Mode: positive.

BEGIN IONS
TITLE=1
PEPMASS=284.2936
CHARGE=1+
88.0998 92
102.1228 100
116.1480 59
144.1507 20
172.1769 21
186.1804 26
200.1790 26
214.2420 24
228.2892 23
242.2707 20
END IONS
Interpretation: Tentative composition C18H38NO+. This scan alone may not settle the call. Some main peaks are unassigned, so the spectrum may be mixed. Retention 815 s.

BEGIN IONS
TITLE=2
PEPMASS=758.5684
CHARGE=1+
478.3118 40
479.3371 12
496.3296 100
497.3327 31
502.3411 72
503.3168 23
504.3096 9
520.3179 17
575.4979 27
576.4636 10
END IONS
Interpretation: Tentative composition C42H81NO8P+. This scan alone may not settle the call. Retention 815 s.

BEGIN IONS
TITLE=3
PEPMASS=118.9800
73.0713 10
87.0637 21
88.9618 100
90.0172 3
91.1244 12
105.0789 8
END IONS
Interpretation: Likely inorganic or metal-containing ion. This scan alone may not settle the call. Retention 815 s.

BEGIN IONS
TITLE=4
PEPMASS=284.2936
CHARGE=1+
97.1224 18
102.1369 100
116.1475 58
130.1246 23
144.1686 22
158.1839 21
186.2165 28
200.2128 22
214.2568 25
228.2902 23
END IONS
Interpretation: Tentative composition C18H38NO+. This scan alone may not settle the call. Some main peaks are unassigned, so the spectrum may be mixed. Retention 816 s.

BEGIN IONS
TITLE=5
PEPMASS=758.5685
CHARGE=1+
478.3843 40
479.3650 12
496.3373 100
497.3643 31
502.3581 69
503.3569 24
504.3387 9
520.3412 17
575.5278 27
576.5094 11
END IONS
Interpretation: Tentatively the lipid PC 34:2 (C42H80NO8P, [M+H]+). This scan alone may not settle the call. Retention 816 s.
Peak formulas, by exact mass: m/z 479.3650 C29H52O3P+; m/z 496.3373 C24H51NO7P+; m/z 520.3412 C26H51NO7P+

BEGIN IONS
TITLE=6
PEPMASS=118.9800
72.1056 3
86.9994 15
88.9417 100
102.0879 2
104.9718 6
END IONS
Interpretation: Likely inorganic or metal-containing ion. This scan alone may not settle the call. Retention 816 s.

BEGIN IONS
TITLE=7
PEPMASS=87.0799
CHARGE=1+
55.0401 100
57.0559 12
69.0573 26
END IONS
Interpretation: Tentative composition C5H11O+. This scan alone may not settle the call. Some main peaks are unassigned, so the spectrum may be mixed. Retention 817 s.

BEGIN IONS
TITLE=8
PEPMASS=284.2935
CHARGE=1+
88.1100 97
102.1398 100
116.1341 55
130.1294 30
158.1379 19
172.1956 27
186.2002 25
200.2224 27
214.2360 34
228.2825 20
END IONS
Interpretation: Tentative composition C18H38NO+. This scan alone may not settle the call. Some main peaks are unassigned, so the spectrum may be mixed. Retention 817 s.

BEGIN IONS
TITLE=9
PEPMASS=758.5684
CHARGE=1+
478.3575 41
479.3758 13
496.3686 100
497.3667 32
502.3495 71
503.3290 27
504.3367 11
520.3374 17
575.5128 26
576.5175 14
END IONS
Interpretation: Tentative composition C42H81NO8P+. This scan alone may not settle the call. Retention 817 s.
Peak formulas, by exact mass: m/z 479.3758 C29H51O5+; m/z 502.3495 C23H53NO8P+; m/z 520.3374 C26H51NO7P+; m/z 575.5128 C34H72O4P+

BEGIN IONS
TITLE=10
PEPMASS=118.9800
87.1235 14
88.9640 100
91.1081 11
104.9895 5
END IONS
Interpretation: Likely inorganic or metal-containing ion. This scan alone may not settle the call. Retention 817 s.

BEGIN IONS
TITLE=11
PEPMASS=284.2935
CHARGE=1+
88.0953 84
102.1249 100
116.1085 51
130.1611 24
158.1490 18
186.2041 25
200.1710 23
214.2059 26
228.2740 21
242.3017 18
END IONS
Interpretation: Tentative composition C18H38NO+. This scan alone may not settle the call. Some main peaks are unassigned, so the spectrum may be mixed. Retention 818 s.

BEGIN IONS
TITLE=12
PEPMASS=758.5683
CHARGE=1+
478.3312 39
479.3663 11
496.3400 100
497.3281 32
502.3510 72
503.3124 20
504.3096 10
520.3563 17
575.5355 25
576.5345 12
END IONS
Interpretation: Tentative composition C42H81NO8P+. This scan alone may not settle the call. Retention 818 s.
Peak formulas, by exact mass: m/z 478.3312 C24H49NO6P+; m/z 479.3663 C29H52O3P+; m/z 496.3400 C24H51NO7P+; m/z 502.3510 C23H53NO8P+; m/z 503.3124 C26H48O7P+; m/z 504.3096 C25H47NO7P+; m/z 576.5345 C37H70NO3+

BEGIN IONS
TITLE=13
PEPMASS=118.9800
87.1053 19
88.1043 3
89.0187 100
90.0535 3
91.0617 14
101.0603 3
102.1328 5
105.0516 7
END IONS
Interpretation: Likely inorganic or metal-containing ion. This scan alone may not settle the call. Retention 818 s.

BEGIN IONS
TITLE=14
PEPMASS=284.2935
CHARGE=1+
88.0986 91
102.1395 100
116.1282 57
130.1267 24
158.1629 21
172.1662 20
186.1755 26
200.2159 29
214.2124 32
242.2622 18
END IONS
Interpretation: Tentative composition C18H38NO+. This scan alone may not settle the call. Some main peaks are unassigned, so the spectrum may be mixed. Retention 819 s.

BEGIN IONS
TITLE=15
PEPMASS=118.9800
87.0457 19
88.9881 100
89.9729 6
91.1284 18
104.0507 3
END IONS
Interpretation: Likely inorganic or metal-containing ion. This scan alone may not settle the call. Retention 819 s.

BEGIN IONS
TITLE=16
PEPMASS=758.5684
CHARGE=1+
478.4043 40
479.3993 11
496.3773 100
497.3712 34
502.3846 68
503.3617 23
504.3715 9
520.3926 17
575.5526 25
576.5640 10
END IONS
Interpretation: Tentatively the lipid PC 34:2 (C42H80NO8P, [M+H]+). This scan alone may not settle the call. Retention 819 s.
Peak formulas, by exact mass: m/z 478.4043 C26H57NO4P+; m/z 496.3773 C25H55NO6P+; m/z 575.5526 C35H76O3P+

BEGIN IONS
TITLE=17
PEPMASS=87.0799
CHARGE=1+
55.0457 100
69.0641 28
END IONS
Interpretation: Tentative composition C5H11O+. This scan alone may not settle the call. Some main peaks are unassigned, so the spectrum may be mixed. Retention 819 s.

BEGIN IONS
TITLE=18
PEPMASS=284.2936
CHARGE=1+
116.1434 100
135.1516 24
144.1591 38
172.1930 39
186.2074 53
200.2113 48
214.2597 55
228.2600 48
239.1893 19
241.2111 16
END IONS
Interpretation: Tentative composition C18H38NO+. Some main peaks are unassigned, so the spectrum may be mixed. Retention 820 s.

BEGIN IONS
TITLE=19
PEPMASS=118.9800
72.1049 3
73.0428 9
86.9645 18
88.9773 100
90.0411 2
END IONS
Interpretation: Likely inorganic or metal-containing ion. This scan alone may not settle the call. Retention 820 s.

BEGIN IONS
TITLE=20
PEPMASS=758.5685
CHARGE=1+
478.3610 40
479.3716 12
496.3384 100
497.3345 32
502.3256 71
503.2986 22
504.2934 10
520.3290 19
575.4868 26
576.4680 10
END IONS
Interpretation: Tentative composition C42H81NO8P+. This scan alone may not settle the call. Retention 820 s.
Peak formulas, by exact mass: m/z 478.3610 C25H53NO5P+; m/z 479.3716 C29H51O5+; m/z 496.3384 C24H51NO7P+; m/z 502.3256 C26H49NO6P+

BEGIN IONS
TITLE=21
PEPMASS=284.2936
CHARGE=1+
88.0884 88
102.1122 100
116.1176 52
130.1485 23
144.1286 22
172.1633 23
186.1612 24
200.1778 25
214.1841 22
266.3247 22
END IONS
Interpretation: Tentative composition C18H38NO+. This scan alone may not settle the call. Some main peaks are unassigned, so the spectrum may be mixed. Retention 821 s.

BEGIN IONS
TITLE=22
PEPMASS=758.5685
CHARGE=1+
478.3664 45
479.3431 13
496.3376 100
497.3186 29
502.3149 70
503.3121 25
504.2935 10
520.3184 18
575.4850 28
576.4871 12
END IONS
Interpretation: Tentative composition C42H81NO8P+. This scan alone may not settle the call. Retention 821 s.
Peak formulas, by exact mass: m/z 478.3664 C25H53NO5P+; m/z 496.3376 C24H51NO7P+; m/z 503.3121 C26H48O7P+

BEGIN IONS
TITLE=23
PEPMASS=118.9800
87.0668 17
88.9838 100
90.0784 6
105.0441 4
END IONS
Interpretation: Likely inorganic or metal-containing ion. This scan alone may not settle the call. Retention 822 s.

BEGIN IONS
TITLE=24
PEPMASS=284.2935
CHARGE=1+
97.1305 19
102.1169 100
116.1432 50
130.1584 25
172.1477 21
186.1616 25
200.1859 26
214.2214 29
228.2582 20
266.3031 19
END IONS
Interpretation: Tentative composition C18H38NO+. Some main peaks are unassigned, so the spectrum may be mixed. Retention 822 s.

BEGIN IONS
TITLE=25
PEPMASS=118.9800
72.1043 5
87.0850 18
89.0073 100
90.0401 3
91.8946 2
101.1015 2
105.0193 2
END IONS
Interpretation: Likely inorganic or metal-containing ion. This scan alone may not settle the call. Retention 823 s.

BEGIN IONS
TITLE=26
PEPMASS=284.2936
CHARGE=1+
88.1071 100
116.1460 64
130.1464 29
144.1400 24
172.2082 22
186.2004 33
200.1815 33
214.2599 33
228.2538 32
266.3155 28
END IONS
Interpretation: Tentative composition C18H38NO+. This scan alone may not settle the call. Some main peaks are unassigned, so the spectrum may be mixed. Retention 823 s.

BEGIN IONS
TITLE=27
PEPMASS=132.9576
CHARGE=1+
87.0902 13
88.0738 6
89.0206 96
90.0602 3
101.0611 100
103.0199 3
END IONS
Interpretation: Likely inorganic or metal-containing ion. This scan alone may not settle the call. Retention 823 s.

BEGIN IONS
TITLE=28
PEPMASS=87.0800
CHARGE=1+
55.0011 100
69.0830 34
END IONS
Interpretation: Tentative composition C5H11O+. This scan alone may not settle the call. Some main peaks are unassigned, so the spectrum may be mixed. Retention 823 s.

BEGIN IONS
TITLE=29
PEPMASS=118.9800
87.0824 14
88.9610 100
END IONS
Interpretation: Likely inorganic or metal-containing ion. This scan alone may not settle the call. Retention 824 s.

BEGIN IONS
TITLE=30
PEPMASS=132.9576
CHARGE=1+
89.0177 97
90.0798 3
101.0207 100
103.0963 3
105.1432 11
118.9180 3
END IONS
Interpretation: Likely inorganic or metal-containing ion. This scan alone may not settle the call. Retention 824 s.

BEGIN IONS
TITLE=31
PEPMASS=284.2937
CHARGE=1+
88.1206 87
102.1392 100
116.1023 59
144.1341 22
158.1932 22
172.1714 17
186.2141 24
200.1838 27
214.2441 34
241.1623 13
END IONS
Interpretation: Tentative composition C18H38NO+. This scan alone may not settle the call. Some main peaks are unassigned, so the spectrum may be mixed. Retention 824 s.

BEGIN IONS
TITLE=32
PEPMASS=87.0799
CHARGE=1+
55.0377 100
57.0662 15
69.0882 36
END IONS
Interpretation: Composition C5H11O+; not identified further. This scan alone may not settle the call. Some main peaks are unassigned, so the spectrum may be mixed. Retention 824 s.

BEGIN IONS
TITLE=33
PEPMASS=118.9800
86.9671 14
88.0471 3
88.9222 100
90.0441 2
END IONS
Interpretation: Likely inorganic or metal-containing ion. Retention 825 s.

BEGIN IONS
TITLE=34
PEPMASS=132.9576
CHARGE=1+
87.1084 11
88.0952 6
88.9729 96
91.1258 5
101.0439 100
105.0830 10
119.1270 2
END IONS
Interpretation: Likely inorganic or metal-containing ion. This scan alone may not settle the call. Retention 825 s.

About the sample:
Acquired on: LTQ Orbitrap Velos (Thermo Scientific)
Run type: pooled QC
Data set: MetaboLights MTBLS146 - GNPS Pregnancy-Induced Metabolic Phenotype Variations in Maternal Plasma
